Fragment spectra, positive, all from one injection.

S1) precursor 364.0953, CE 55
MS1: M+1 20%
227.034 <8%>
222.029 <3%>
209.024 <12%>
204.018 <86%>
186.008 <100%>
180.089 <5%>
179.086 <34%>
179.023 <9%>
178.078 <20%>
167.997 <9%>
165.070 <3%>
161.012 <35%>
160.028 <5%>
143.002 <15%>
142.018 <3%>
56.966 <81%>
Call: Probably not a sample metabolite as such: calcium adduct ion, CaC18H21O4Na+. RT 498 s.

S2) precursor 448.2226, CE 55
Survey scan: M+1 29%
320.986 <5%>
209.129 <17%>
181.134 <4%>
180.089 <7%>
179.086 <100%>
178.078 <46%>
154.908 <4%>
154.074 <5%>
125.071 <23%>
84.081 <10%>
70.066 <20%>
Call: C26H30N3O4+; most likely C26H29N3O4 as [M+H]+. No structure assigned. Likely class: Fluorenes. RT 499 s.
Possible structures for C26H29N3O4 [M+H]+ (probability): O=C(NCCCCC1NC(=O)C2CCCN2C1=O)OCC1c2ccccc2-c2ccccc21 (in silico) (0.16); none of these (0.84)
Fragment ions: 70.066 = C4H8N+; 84.081 = C5H10N+; 125.071 = C6H9N2O+; 178.078 = C14H10+•; 179.086 = C14H11+; 209.129 = C11H17N2O2+

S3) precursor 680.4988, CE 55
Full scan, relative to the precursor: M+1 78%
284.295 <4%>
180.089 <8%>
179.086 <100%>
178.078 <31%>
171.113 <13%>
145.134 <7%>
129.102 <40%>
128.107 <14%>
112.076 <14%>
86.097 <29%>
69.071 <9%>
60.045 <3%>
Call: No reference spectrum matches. No formula scored well. Small ions: 129.102 C6H13N2O+, 128.107 C7H14NO+, 112.076 C6H10NO+, 86.097 C5H12N+, 69.071 C5H9+. RT 500 s.

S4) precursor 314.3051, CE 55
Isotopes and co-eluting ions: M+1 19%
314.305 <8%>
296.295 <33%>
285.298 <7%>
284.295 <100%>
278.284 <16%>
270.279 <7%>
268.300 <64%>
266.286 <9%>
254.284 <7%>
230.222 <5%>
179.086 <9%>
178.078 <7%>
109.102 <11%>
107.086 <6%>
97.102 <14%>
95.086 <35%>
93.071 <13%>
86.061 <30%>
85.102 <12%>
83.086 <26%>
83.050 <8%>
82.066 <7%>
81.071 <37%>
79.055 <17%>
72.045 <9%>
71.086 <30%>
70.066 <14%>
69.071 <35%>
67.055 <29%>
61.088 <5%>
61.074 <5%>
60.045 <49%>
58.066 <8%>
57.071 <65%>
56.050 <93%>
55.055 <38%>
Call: The ion is C19H40NO2+. RT 501 s.
Fragment ions: 55.055 = C4H7+; 56.050 = C3H6N+; 57.071 = C4H9+; 58.066 = C3H8N+; 60.045 = C2H6NO+; 67.055 = C5H7+; 69.071 = C5H9+; 70.066 = C4H8N+; 71.086 = C5H11+; 72.045 = C3H6NO+; 79.055 = C6H7+; 81.071 = C6H9+; 82.066 = C5H8N+; 83.050 = C5H7O+; 83.086 = C6H11+; 85.102 = C6H13+; 86.061 = C4H8NO+; 93.071 = C7H9+; 95.086 = C7H11+; 97.102 = C7H13+; 107.086 = C8H11+; 109.102 = C8H13+; 266.286 = C18H36N+; 314.305 = precursor

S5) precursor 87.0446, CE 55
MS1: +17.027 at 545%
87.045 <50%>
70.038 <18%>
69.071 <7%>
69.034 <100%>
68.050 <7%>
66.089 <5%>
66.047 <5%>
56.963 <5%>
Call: Ion formula probably C4H7O2+. RT 501 s.
Fragment ions: 69.034 = C4H5O+; 87.045 = precursor

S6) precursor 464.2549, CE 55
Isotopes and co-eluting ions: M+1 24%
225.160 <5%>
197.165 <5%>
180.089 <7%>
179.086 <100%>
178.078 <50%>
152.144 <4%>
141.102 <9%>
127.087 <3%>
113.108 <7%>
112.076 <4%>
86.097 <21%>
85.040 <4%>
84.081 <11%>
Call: Ion formula probably C27H34N3O4+. RT 501 s.
Fragment ions: 84.081 = C5H10N+; 85.040 = C3H5N2O+; 86.097 = C5H12N+; 112.076 = C6H10NO+; 113.108 = C6H13N2+; 141.102 = C7H13N2O+; 152.144 = C10H18N+; 178.078 = C14H10+•; 179.086 = C14H11+; 197.165 = C11H21N2O+; 225.160 = C12H21N2O2+

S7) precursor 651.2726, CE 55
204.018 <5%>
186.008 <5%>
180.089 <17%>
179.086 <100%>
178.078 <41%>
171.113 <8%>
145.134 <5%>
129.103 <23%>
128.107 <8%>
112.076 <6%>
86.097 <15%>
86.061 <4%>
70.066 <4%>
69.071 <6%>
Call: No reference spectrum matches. No formula scored well. Small ions: 129.103 C6H13N2O+, 128.107 C7H14NO+, 112.076 C6H10NO+, 86.097 C5H12N+, 69.071 C5H9+. The spectrum may be mixed. RT 502 s.

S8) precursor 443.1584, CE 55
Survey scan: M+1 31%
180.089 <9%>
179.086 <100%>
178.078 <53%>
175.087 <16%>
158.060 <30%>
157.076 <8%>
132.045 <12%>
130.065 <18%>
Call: C26H23N2O5+; most likely C26H22N2O5 as [M+H]+. No structure assigned. RT 502 s.
Possible structures for C26H22N2O5 [M+H]+ (probability): O=C(NC(CC1C(=O)Nc2ccccc21)C(=O)O)OCC1c2ccccc2-c2ccccc21 (0.46); O=C(O)C1CC2(O)c3ccccc3NC2N1C(=O)OCC1c2ccccc2-c2ccccc21 (in silico) (0.06); none of these (0.48)
Fragment ions: 130.065 = C9H8N+; 132.045 = C8H6NO+; 157.076 = C10H9N2+; 158.060 = C10H8NO+; 175.087 = C10H11N2O+; 178.078 = C14H10+•; 179.086 = C14H11+

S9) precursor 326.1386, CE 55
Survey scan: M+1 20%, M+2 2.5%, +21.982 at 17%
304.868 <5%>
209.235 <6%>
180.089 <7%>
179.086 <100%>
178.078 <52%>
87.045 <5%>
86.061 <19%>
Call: C19H20NO4+; most likely C19H19NO4 as [M+H]+. No structure assigned. Likely class: Fluorenes. RT 504 s.
Possible structures for C19H19NO4 [M+H]+ (probability): Fmoc-GABA-OH, O=C(O)CCCNC(=O)OCC1c2ccccc2-c2ccccc21 (0.09); CC(CNC(=O)OCC1c2ccccc2-c2ccccc21)C(=O)O (0.06); none of these (0.85)
Fragment ions: 86.061 = C4H8NO+; 87.045 = C4H7O2+; 178.078 = C14H10+•; 179.086 = C14H11+

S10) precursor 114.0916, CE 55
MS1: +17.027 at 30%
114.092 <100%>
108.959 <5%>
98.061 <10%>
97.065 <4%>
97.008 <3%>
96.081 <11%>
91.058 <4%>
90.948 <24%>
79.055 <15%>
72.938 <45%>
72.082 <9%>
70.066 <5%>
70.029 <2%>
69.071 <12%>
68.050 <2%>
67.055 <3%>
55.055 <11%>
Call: C6H12NO+; most likely C6H11NO as [M+H]+. No structure assigned. RT 504 s.

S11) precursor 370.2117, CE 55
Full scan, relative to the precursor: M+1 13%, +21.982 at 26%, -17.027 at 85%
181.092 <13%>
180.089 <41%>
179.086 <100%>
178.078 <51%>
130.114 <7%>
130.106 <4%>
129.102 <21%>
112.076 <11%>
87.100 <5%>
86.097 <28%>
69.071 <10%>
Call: Ion formula probably C21H28N3O3+. RT 506 s.
Fragment ions: 69.071 = C5H9+; 86.097 = C5H12N+; 112.076 = C6H10NO+; 129.102 = C6H13N2O+; 178.078 = C14H10+•; 179.086 = C14H11+

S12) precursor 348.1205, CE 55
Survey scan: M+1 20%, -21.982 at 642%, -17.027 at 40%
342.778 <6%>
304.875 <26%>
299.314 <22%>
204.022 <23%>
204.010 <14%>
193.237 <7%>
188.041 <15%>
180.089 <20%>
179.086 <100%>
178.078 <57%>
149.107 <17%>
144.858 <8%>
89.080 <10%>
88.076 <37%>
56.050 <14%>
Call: C19H19NNaO4+; most likely C19H19NO4 as [M+Na]+. No structure assigned. Likely class: Fluorenes. This ion alone may not settle the call. RT 506 s.
Fragment ions: 56.050 = C3H6N+; 88.076 = C4H10NO+; 178.078 = C14H10+•; 179.086 = C14H11+

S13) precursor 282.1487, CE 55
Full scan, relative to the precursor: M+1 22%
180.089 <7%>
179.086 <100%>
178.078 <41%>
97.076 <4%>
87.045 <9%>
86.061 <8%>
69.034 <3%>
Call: C18H20NO2+; most likely C18H16O2 as [M+NH4]+. No structure assigned. RT 507 s.
Possible structures (probability): 9H-fluoren-9-ylmethyl 2-methylprop-2-enoate, C=C(C)C(=O)OCC1c2ccccc2-c2ccccc21 as [M+NH4]+ (0.21); 9H-fluoren-1-ylmethyl 2-methylprop-2-enoate, C=C(C)C(=O)OCc1cccc2c1Cc1ccccc1-2 as [M+NH4]+ (0.07); C=C(C)C(=O)OC1Cc2ccccc2-c2ccccc21 as [M+NH4]+ (in silico) (0.06); 9H-fluoren-9-ylmethyl 4-aminobutanoate, NCCCC(=O)OCC1c2ccccc2-c2ccccc21 as [M+H]+ (0.05); (9-methylfluoren-9-yl) 2-methylprop-2-enoate, C=C(C)C(=O)OC1(C)c2ccccc2-c2ccccc21 as [M+NH4]+ (0.04); none of these (0.57)
Fragment ions: 87.045 = C4H7O2+; 178.078 = C14H10+•; 179.086 = C14H11+

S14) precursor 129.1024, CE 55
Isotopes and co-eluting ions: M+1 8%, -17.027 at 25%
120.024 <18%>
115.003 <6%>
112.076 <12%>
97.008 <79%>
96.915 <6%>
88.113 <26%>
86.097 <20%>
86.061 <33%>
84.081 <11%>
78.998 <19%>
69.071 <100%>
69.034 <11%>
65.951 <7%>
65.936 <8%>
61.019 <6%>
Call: C6H13N2O+; most likely C6H12N2O as [M+H]+. No structure assigned. RT 507 s.
Possible structures for C6H12N2O [M+H]+ (probability): piperidine-1-carboxamide, NC(=O)N1CCCCC1 (0.15); 5-isocyanatopentan-1-amine, NCCCCCN=C=O (0.12); none of these (0.73)
Fragment ions: 69.034 = C4H5O+; 69.071 = C5H9+; 84.081 = C5H10N+; 86.061 = C4H8NO+; 86.097 = C5H12N+; 112.076 = C6H10NO+

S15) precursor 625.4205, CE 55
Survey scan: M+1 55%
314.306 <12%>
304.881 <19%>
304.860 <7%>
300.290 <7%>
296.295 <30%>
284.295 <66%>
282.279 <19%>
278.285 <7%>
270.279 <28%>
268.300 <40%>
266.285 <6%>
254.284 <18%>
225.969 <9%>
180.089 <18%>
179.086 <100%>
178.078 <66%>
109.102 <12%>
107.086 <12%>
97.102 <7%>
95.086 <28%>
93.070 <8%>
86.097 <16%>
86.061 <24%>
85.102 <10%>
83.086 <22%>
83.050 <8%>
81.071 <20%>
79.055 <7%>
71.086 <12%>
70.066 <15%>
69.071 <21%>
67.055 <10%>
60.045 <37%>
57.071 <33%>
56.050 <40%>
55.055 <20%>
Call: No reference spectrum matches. No formula scored well. Small ions: 109.102 C8H13+, 107.086 C8H11+, 97.102 C7H13+, 95.086 C7H11+, 93.070 C7H9+, 86.097 C5H12N+, 86.061 C4H8NO+, 85.102 C6H13+, 83.086 C6H11+, 83.050 C5H7O+, 81.071 C6H9+, 79.055 C6H7+, 71.086 C5H11+, 70.066 C4H8N+, 69.071 C5H9+, 67.055 C5H7+. RT 507 s.

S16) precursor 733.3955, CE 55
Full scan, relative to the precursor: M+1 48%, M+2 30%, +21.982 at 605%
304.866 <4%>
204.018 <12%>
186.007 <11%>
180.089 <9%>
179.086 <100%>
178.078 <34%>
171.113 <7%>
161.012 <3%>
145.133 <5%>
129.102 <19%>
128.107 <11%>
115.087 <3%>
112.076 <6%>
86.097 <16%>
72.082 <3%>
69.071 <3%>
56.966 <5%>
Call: Ion formula probably C44H53N4O6+. This ion alone may not settle the call. RT 507 s.
Fragment ions: 86.097 = C5H12N+; 112.076 = C6H10NO+; 128.107 = C7H14NO+; 129.102 = C6H13N2O+; 145.133 = C7H17N2O+; 171.113 = C8H15N2O2+; 178.078 = C14H10+•; 179.086 = C14H11+

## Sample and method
Organism: Bacteroides fragilis
Acquired on: Thermo Q-Exactive HF
Run details: treatment: 13C-labelled inulin tracer; method: Fmoc-derivatization-LC-HRMS; time: 24 h; material: microbial cells; strain: ATCC 25285
Study: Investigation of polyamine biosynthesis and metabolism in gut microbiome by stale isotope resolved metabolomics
